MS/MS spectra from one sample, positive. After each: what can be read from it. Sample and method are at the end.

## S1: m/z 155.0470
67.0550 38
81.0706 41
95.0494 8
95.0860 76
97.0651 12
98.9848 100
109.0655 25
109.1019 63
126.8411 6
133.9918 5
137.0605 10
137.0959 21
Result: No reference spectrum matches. Formula: undetermined. Mass differences fit C4H8 to 98.9848. Small ions: 67.0550 C5H7+. RT 18.3 min.

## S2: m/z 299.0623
57.0708 4 C4H9+
69.0707 4 C5H9+
71.0863 5 C5H11+
81.0707 12 C6H9+
83.0500 3 C5H7O+
83.0862 10
95.0861 15
97.1018 4
98.8682 2
109.1018 6
123.1168 3
124.8598 3
139.0765 3
143.9040 2
281.0509 11 C9H13O10+ (loss of H2O)
299.0624 100 precursor
Result: Tentative composition C9H15O11+. May be an in-source fragment. RT 18.3 min.

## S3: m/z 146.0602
50.1382 4
63.4951 4
118.0655 100 C8H8N+ (loss of CO)
123.9646 40
126.5830 5
146.0603 100 precursor
Result: The ion is C9H8NO+. RT 18.3 min.

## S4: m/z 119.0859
60.0453 25
91.0549 100 C7H7+ (loss of C2H4)
119.0859 57 precursor
Result: The ion is C9H11+. A better scan would help confirm this. RT 18.4 min.

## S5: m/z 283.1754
55.0551 17 C4H7+
57.0708 44 C4H9+
67.0549 25 C5H7+
69.0707 61 C5H9+
71.0499 16 C4H7O+
71.0863 36 C5H11+
81.0706 68 C6H9+
83.0499 19 C5H7O+
83.0862 53 C6H11+
85.1018 31 C6H13+ (loss of C6H14O7)
89.0604 67 C4H9O2+ (loss of C8H18O5)
93.0704 15 C7H9+ (loss of C5H18O7)
95.0861 100 C7H11+ (loss of C5H16O7)
97.0654 9 C6H9O+ (loss of C6H18O6)
97.1018 50 C7H13+ (loss of C5H14O7)
101.0601 25 C5H9O2+ (loss of C7H18O5)
107.0861 16 C8H11+ (loss of C4H16O7)
109.1015 60 C8H13+ (loss of C4H14O7)
111.0807 15 C7H11O+ (loss of C5H16O6)
111.1172 25 C8H15+ (loss of C4H12O7)
115.0757 13 C6H11O2+ (loss of C6H16O5)
121.1018 35 C9H13+ (loss of C3H14O7)
123.1172 28 C9H15+ (loss of C3H12O7)
133.0861 25 C6H13O3+ (loss of C6H14O4)
135.1171 37 C10H15+ (loss of C2H12O7)
149.1331 18 C11H17+ (loss of CH10O7)
163.1487 14
247.2417 19
Result: C12H27O7+; most likely C12H26O7 as [M+H]+. No structure assigned. RT 18.4 min.
Possible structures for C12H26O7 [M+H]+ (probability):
- Hexaethylene glycol, OCCOCCOCCOCCOCCOCCO (0.29)
- none of these (0.71)

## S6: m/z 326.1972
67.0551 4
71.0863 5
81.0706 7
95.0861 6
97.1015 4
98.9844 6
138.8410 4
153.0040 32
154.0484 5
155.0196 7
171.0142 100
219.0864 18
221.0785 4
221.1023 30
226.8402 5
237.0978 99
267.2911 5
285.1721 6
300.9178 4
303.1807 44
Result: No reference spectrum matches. Formula: undetermined. Small ions: 95.0861 C7H11+, 81.0706 C6H9+. RT 18.4 min.

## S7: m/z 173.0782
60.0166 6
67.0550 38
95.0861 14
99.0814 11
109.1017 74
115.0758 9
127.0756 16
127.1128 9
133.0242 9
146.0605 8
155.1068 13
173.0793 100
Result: Tentative composition C6H14NaO4+. The call may need more than this one scan. RT 18.5 min.

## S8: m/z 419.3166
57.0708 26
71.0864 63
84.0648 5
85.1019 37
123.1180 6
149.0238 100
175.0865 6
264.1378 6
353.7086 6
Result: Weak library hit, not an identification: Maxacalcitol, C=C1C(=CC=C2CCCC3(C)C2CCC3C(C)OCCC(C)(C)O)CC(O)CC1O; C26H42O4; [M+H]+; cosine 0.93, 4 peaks. Tentative formulas, best first: C26H43O4+ 0.87. The first would be C26H42O4 as [M+H]+. Assuming C26H43O4+: fragments: 149.0238 C8H5O3+, 123.1180 C9H15+, 85.1019 C6H13+, 71.0864 C5H11+, 57.0708 C4H9+. RT 18.5 min.

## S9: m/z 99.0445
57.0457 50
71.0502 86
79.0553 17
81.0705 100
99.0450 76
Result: Tentative composition C5H7O2+. A better scan would help confirm this. RT 18.6 min.

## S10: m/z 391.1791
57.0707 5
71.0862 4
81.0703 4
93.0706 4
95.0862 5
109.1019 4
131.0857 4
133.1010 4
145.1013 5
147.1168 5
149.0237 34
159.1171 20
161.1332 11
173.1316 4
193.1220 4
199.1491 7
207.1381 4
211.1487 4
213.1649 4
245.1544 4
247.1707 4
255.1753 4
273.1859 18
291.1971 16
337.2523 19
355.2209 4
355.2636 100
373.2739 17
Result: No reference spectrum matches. Formula: undetermined. Small ions: 161.1332 C12H17+, 159.1171 C12H15+, 147.1168 C11H15+, 95.0862 C7H11+. RT 18.6 min.

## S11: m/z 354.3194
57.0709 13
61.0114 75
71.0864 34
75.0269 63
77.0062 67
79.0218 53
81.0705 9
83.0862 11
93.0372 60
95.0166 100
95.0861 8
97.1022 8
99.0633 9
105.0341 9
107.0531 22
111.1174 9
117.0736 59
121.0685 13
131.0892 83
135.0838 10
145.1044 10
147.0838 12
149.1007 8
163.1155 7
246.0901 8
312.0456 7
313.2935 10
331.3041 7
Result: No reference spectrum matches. Formula: undetermined. Small ions: 111.1174 C8H15+, 97.1022 C7H13+, 95.0861 C7H11+, 83.0862 C6H11+, 81.0705 C6H9+, 71.0864 C5H11+, 57.0709 C4H9+. RT 18.7 min.

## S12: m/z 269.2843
55.0551 26 C4H7+
57.0709 58 C4H9+
63.9661 5
67.0551 9 C5H7+
69.0708 100 C5H9+
71.0862 46 C5H11+ (loss of C13H26O)
79.0548 5
81.0708 27 C6H9+ (loss of C12H28O)
83.0862 79 C6H11+ (loss of C12H26O)
85.1019 32 C6H13+ (loss of C12H24O)
93.0707 23
95.0861 37 C7H11+ (loss of C11H26O)
97.0653 6
97.1019 90 C7H13+ (loss of C11H24O)
98.9849 24
107.0860 8
109.1018 36 C8H13+ (loss of C10H24O)
111.0808 5
111.1175 23 C8H15+ (loss of C10H22O)
121.1013 13
123.1170 8 C9H15+ (loss of C9H22O)
133.1022 6
135.1175 10
173.1336 9
179.1073 8
191.1425 6
193.1225 8
233.1542 23
Result: A weak lead: FOH 18:1, C18H36O, [M+H]+. RT 18.7 min.

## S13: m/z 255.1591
55.0550 38 C4H7+
57.0707 58 C4H9+ (loss of C10H14O4)
67.0548 20 C5H7+ (loss of C9H16O4)
69.0707 79 C5H9+ (loss of C9H14O4)
71.0500 11 C4H7O+ (loss of C10H16O3)
71.0862 49 C5H11+ (loss of C9H12O4)
81.0705 84 C6H9+ (loss of C8H14O4)
83.0500 20 C5H7O+ (loss of C9H16O3)
83.0862 85 C6H11+ (loss of C8H12O4)
85.1015 37 C6H13+ (loss of C8H10O4)
93.0702 35 C7H9+ (loss of C7H14O4)
95.0862 100 C7H11+ (loss of C7H12O4)
97.0653 46 C6H9O+ (loss of C8H14O3)
97.1017 88 C7H13+ (loss of C7H10O4)
101.0601 15 C5H9O2+ (loss of C9H14O2)
107.0862 44 C8H11+ (loss of C6H12O4)
109.1016 56 C8H13+ (loss of C6H10O4)
111.1174 20 C8H15+ (loss of C6H8O4)
115.0759 16 C6H11O2+ (loss of C8H12O2)
121.1013 96 C9H13+ (loss of C5H10O4)
123.1173 17 C9H15+ (loss of C5H8O4)
135.1175 72 C10H15+ (loss of C4H8O4)
137.1323 14 C10H17+ (loss of C4H6O4)
139.1121 13 C9H15O+ (loss of C5H8O3)
149.1328 41 C11H17+ (loss of C3H6O4)
179.1071 17 C11H15O2+ (loss of C3H8O2)
195.1390 19 C12H19O2+ (loss of C2H4O2)
237.2216 47
Result: C14H23O4+; most likely C14H22O4 as [M+H]+. No structure assigned. RT 18.8 min.

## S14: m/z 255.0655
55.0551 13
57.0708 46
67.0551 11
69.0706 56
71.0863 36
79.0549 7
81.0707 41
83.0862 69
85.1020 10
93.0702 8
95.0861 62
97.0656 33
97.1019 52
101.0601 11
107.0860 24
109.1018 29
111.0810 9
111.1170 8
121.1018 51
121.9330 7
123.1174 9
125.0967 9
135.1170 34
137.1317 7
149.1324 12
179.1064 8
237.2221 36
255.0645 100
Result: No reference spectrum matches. Formula: undetermined. Small ions: 111.0810 C7H11O+, 97.1019 C7H13+, 97.0656 C6H9O+, 85.1020 C6H13+, 83.0862 C6H11+, 81.0707 C6H9+, 79.0549 C6H7+, 71.0863 C5H11+, 69.0706 C5H9+, 67.0551 C5H7+, 57.0708 C4H9+, 55.0551 C4H7+. RT 18.9 min.

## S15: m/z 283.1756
55.0551 24 C4H7+
57.0708 59 C4H9+
67.0550 23 C5H7+
69.0707 72 C5H9+
71.0499 23 C4H7O+
71.0864 52 C5H11+
81.0707 65 C6H9+
83.0863 63 C6H11+
85.1018 28 C6H13+ (loss of C6H14O7)
89.0602 52 C4H9O2+ (loss of C8H18O5)
93.0705 31 C7H9+ (loss of C5H18O7)
95.0861 100 C7H11+ (loss of C5H16O7)
97.0655 31 C6H9O+ (loss of C6H18O6)
97.1016 42 C7H13+ (loss of C5H14O7)
101.0602 23 C5H9O2+ (loss of C7H18O5)
107.0860 20 C8H11+ (loss of C4H16O7)
109.1017 55 C8H13+ (loss of C4H14O7)
111.0809 9 C7H11O+ (loss of C5H16O6)
111.1171 24 C8H15+ (loss of C4H12O7)
121.1016 40 C9H13+ (loss of C3H14O7)
123.1169 26 C9H15+ (loss of C3H12O7)
133.0864 29 C6H13O3+ (loss of C6H14O4)
135.1171 43 C10H15+ (loss of C2H12O7)
149.1328 31 C11H17+ (loss of CH10O7)
163.1482 9
201.1279 9
247.2428 24
265.2521 18
Result: C12H27O7+; most likely C12H26O7 as [M+H]+. No structure assigned. RT 18.9 min.
Possible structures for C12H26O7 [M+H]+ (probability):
- Hexaethylene glycol, OCCOCCOCCOCCOCCOCCO (0.29)
- none of these (0.71)

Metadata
Organism: Mus musculus
Acquired on: Q-Exactive
Preparation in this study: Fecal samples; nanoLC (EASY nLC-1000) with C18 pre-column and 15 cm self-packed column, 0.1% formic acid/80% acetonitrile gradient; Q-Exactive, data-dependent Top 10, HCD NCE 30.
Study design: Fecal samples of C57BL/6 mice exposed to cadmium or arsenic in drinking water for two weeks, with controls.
Material: feces
Strain: C57BL/6
Medium: drinking water
Method: nanoLC Q-Exactive positive DDA
Time: 2 weeks exposure
Title: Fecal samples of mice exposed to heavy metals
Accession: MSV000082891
